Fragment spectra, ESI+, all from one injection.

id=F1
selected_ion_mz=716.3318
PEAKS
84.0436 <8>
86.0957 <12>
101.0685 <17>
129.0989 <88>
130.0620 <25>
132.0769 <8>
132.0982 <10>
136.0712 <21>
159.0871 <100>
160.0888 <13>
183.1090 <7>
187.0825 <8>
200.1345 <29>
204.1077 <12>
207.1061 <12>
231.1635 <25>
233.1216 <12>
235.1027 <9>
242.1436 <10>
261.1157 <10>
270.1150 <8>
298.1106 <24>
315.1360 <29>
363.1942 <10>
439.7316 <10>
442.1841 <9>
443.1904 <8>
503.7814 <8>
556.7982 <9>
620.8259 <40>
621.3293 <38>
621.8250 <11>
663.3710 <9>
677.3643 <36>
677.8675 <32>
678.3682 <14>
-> Ion formula probably C35H50N5O9S+. Another ion of the same compound would help confirm this. It comes off at 240 s.
Fragment ions: 84.0436: C4H6NO+ | 86.0957: C5H12N+ | 130.0620: C4H8N3O2+ | 132.0769: C4H10N3O2+ | 136.0712: C3H10N3O3+ | 159.0871: C5H11N4O2+ | 183.1090: C4H15N4O4+ | 187.0825: C6H11N4O3+ | 231.1635: C10H23N4S+ | 233.1216: C11H21O3S+ | 242.1436: C10H20N5S+ | 261.1157: C12H21O4S+ | 298.1106: C14H20NO4S+ | 363.1942: C16H31N2O5S+ | 442.1841: C16H32N3O9S+ | 621.3293: C34H45N4O7+

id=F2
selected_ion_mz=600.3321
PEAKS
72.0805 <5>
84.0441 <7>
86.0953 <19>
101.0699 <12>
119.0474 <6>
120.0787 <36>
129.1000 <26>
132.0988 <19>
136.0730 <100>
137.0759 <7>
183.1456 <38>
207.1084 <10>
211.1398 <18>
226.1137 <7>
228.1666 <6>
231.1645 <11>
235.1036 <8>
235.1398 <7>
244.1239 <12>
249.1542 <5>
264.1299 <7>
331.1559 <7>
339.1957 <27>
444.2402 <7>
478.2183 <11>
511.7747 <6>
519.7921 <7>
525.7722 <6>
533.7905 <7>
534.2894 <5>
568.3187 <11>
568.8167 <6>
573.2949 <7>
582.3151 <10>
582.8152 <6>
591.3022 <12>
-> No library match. Formula: undetermined. Fragments with one fitting formula: 84.0441 C4H6NO+, 72.0805 C4H10N+. It comes off at 246 s.

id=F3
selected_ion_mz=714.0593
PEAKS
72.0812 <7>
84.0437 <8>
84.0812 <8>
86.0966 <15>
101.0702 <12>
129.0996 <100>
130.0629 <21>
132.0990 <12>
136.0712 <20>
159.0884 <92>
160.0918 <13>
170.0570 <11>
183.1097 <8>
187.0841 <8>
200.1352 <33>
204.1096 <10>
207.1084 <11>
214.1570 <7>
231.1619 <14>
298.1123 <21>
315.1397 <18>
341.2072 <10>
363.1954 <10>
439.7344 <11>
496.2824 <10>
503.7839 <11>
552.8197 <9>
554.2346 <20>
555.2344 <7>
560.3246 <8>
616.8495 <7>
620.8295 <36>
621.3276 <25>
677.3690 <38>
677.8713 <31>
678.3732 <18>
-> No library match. Formula: undetermined. Fragments with one fitting formula: 86.0966 C5H12N+, 84.0812 C5H10N+, 72.0812 C4H10N+. It comes off at 243 s.

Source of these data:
Source: Mus musculus
Mass spectrometer: impact
Method: C18 RP-UHPLC, Bruker Maxis Impact, positive mode LC-MS/MS
